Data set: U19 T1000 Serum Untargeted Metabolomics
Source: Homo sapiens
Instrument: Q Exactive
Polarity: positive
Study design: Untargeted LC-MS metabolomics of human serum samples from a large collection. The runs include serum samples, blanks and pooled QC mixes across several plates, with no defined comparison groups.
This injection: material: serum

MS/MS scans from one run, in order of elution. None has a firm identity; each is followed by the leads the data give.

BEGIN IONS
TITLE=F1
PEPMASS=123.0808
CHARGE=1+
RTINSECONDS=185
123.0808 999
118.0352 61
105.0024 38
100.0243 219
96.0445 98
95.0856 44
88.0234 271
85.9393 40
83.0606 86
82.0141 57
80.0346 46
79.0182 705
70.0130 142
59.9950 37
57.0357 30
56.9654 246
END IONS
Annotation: C8H11O+; most likely C8H10O as [M+H]+. No structure assigned.

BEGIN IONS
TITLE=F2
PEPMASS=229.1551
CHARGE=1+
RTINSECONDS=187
187.1529 146
186.1494 999 C10H20NO2+ (HNCO lost)
155.1265 110
154.1230 968 C9H16NO+ (C2H5NO2 lost)
137.0965 118 C9H13O+ (C2H8N2O2 lost)
126.1282 52 C8H16N+
123.0810 67 C8H11O+
119.0859 64 C9H11+
111.1173 60 C8H15+
109.1402 40
109.1015 258 C8H13+
109.0651 76 C7H9O+
107.0860 44 C8H11+
100.9892 40
95.0856 46 C7H11+
93.0701 87 C7H9+
86.0966 82 C5H12N+
72.0812 54 C4H10N+
69.0703 120 C5H9+
67.0546 98 C5H7+
56.0501 121 C3H6N+
54.9772 37
50.0187 35
END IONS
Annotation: C11H21N2O3+; most likely C11H20N2O3 as [M+H]+. No structure assigned.
Structure candidates for C11H20N2O3 [M+H]+, most likely first: Desthiobiotin methyl ester, COC(=O)CCCCCC1NC(=O)NC1C: 0.30; other: 0.70

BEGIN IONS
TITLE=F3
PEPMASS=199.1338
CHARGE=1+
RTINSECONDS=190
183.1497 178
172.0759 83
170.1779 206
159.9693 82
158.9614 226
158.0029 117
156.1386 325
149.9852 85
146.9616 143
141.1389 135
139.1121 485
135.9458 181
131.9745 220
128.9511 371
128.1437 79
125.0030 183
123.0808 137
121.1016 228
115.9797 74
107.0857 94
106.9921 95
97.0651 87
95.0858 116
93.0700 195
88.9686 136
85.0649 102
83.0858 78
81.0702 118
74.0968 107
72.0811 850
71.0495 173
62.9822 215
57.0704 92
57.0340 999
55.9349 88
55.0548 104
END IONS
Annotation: Ion formula probably C11H19O3+. A better scan would help confirm this. Some main peaks are unassigned, so the spectrum may be mixed.

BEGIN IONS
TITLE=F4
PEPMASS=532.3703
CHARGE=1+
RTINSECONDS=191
464.1103 80
424.3420 95
416.7104 82
411.4157 79
327.9315 72
153.8183 70
147.1020 197 C7H15O3+
144.1286 67
133.0864 524 C6H13O3+
103.0756 197 C5H11O2+
101.0601 94 C5H9O2+
91.8783 67
90.1052 68
89.0599 999 C4H9O2+
87.0443 135 C4H7O2+
69.8774 62
68.9777 58
59.0497 259 C3H7O+
END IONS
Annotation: C24H54NO11+; most likely C24H50O11 as [M+NH4]+. No structure assigned. Class: Organooxygen compounds.
Structure candidates for C24H50O11 [M+NH4]+, most likely first: COCCOCCOCCOCCOCCOCCOCCOCCOCCOCCOC(C)C: 0.17; other: 0.83

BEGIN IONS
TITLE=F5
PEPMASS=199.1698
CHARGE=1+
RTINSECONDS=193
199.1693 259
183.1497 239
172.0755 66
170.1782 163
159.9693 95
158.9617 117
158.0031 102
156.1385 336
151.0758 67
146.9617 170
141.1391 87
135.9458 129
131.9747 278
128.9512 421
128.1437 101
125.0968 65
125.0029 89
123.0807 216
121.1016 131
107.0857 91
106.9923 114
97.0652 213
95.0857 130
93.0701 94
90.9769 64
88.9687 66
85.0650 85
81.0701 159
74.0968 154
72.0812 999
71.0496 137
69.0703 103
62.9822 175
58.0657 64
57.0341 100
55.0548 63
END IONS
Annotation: Ion formula probably C12H23O2+. Some main peaks are unassigned, so the spectrum may be mixed.

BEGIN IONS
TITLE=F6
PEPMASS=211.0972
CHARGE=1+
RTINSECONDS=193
192.1021 52
184.0638 35
176.0309 30
167.1545 104
151.1119 45
151.0395 38
150.0633 68
149.0602 999 C9H9O2+ (C2H6O2 lost)
141.1391 135
139.1238 49
126.1280 96
106.0373 35
105.0338 505 C7H5O+
98.0965 44
97.0650 30
95.0491 39
91.8914 44
88.9527 71
82.9451 82
81.0701 32
80.9481 224
72.0811 54
72.0716 29
70.0656 32
60.0006 24
58.0656 24
END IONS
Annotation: Ion formula probably C11H15O4+. A better scan would help confirm this.
Structure candidates for C11H14O4 [M+H]+, most likely first: 2-(2-Hydroxyethoxy)ethyl benzoate, O=C(OCCOCCO)c1ccccc1: 0.16; other: 0.84

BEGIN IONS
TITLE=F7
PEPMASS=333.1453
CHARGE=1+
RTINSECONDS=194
302.1225 103
301.1190 453 C16H17N2O4+ (CH4O lost)
284.1121 151
283.1081 999 C16H15N2O3+ (CH6O2 lost)
255.1129 244 C15H15N2O2+ (C2H6O3 lost)
249.8482 68
242.1012 141
241.0975 811 C14H13N2O2+ (C3H8O3 lost)
240.0911 71
234.8704 79
229.0974 223 C13H13N2O2+
226.0731 142
155.0067 58
128.9539 256
121.8672 59
113.1193 75
90.9767 223
82.9451 83
54.0224 50
54.0141 48
52.0619 52
END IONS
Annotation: C17H21N2O5+; most likely C17H20N2O5 as [M+H]+. No structure assigned. A better scan would help confirm this.

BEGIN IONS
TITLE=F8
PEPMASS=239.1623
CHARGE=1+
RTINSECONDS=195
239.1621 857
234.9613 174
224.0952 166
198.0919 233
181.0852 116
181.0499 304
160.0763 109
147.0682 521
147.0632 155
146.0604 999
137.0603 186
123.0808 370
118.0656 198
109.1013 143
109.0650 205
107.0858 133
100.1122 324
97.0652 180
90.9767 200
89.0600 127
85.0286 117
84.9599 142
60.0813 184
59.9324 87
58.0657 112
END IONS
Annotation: Ion formula probably C12H24NaO3+. Another ion of the same compound would help confirm this.

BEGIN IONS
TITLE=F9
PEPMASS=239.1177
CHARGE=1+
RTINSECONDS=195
239.1180 999 precursor
234.9613 61
224.0950 79 C14H12N2O+•
216.9506 67
211.1234 61 C14H15N2+ (CO lost)
198.0920 72 C13H12NO+ (C2H3N lost)
196.0988 43
194.1183 55
181.0496 97
160.0758 75 C10H10NO+ (C5H5N lost)
158.0603 39 C10H8NO+ (C5H7N lost)
147.0685 311 C9H9NO+•
146.8741 35
146.0604 515 C9H8NO+ (C6H7N lost)
145.1812 37
137.0605 101
135.0444 83
133.0859 46
123.0807 128 C8H11O+
121.8691 42
118.0653 67 C8H8N+
113.0598 43
109.0650 74 C7H9O+
100.1123 79
89.0598 38
85.0925 37
84.9598 100
74.9120 37
60.0813 125
58.0656 78 C3H8N+
END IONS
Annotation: C15H15N2O+; most likely C15H14N2O as [M+H]+. No structure assigned. A better scan would help confirm this.
Structure candidates for C15H14N2O [M+H]+, most likely first: Semaxanib, Cc1cc(C)c(C=C2C(O)=Nc3ccccc32)[nH]1: 0.11; other: 0.89

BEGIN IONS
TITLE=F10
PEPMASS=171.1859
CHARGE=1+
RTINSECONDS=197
171.1859 103 precursor
148.9773 26
143.1504 40
142.1469 468
130.9669 28
128.1438 41 C8H18N+ (C2H5N lost)
113.1076 91 C6H13N2+ (C4H10 lost)
101.1157 67
100.1122 999 C6H14N+ (C4H9N lost)
89.0710 26
88.9528 114
86.0966 59 C5H12N+ (C5H11N lost)
72.0811 99 C4H10N+ (C6H13N lost)
72.0447 20
END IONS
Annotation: C10H23N2+; most likely C10H22N2 as [M+H]+. No structure assigned.
Structure candidates for C10H22N2 [M+H]+, most likely first: N,N,N',N'-tetraethylethene-1,2-diamine, CCN(C=CN(CC)CC)CC: 0.17; other: 0.83

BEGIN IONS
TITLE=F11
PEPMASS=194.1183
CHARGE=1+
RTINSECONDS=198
194.1182 999 precursor
172.9780 52
170.9735 32
170.9581 22
149.9620 49
137.0965 30 C9H13O+ (C2H3NO lost)
136.0479 48
135.1172 131 C10H15+ (CHNO2 lost)
135.0444 495 C8H7O2+ (C3H9N lost)
131.9514 24
130.0174 105
126.1282 38
125.9646 27
121.0652 25 C8H9O+ (C3H7NO lost)
119.9512 19
109.9590 27
107.0493 25 C7H7O+ (C4H9NO lost)
105.9523 19
102.0220 20
101.8939 19
99.0440 20 C5H7O2+ (C6H9N lost)
96.0649 19
93.0700 35 C7H9+
91.8926 27
91.8902 31
89.0598 79
86.0967 22 C5H12N+
83.9300 26
72.0811 24 C4H10N+
60.0814 16
60.0449 16
58.0657 194 C3H8N+
56.9760 16
51.9784 14
END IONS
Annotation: Ion formula probably C11H16NO2+.
Structure candidates, most likely first: (3-carboxyphenyl)methyl-trimethylazanium, C[N+](C)(C)Cc1cccc(C(=O)O)c1 as [M]+: 0.34; (4-carboxyphenyl)methyl-trimethylazanium, C[N+](C)(C)Cc1ccc(C(=O)O)cc1 as [M]+: 0.12; 1,3-Benzodioxolylbutanamine, CCC(N)Cc1ccc2c(c1)OCO2 as [M+H]+: 0.05; other: 0.49

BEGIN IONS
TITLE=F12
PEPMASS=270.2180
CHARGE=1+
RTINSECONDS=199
227.2123 172 C13H27N2O+ (HNCO lost)
225.0493 31
220.9056 38
211.1891 151
210.1857 999 C13H24NO+ (CH4N2O lost)
192.9111 36
141.8956 29
135.0031 48
126.1281 40
121.1014 35
109.1015 37
107.0860 37
86.0966 35
82.9451 32
81.9951 26
81.0702 42 C6H9+
56.0500 27
53.0760 25
52.0611 21
END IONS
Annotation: C14H28N3O2+; most likely C14H27N3O2 as [M+H]+. No structure assigned.

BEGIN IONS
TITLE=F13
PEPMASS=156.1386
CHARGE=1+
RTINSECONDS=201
156.1389 36 precursor
139.0758 27
125.0029 297
114.0919 135 C6H12NO+ (C3H6 lost)
113.1076 265
110.0716 27
106.9922 240
98.0968 53 C6H12N+ (C3H6O lost)
97.0080 103
96.0809 31
86.0606 25
81.8752 21
78.9974 36
73.0847 56
72.0811 999 C4H10N+ (C5H8O lost)
70.8840 21
70.0656 68 C4H8N+ (C5H10O lost)
58.0657 33
57.0705 110 C4H9+ (C5H9NO lost)
END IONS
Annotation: C9H18NO+; most likely C9H17NO as [M+H]+. No structure assigned.

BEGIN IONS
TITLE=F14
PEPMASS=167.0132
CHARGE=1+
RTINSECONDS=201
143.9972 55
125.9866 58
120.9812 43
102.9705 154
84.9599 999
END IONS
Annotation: Likely inorganic or metal-containing ion.

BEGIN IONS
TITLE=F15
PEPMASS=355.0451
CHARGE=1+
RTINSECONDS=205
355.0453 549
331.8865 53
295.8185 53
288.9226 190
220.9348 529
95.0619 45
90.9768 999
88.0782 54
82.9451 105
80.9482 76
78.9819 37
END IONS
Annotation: Likely inorganic or metal-containing ion.
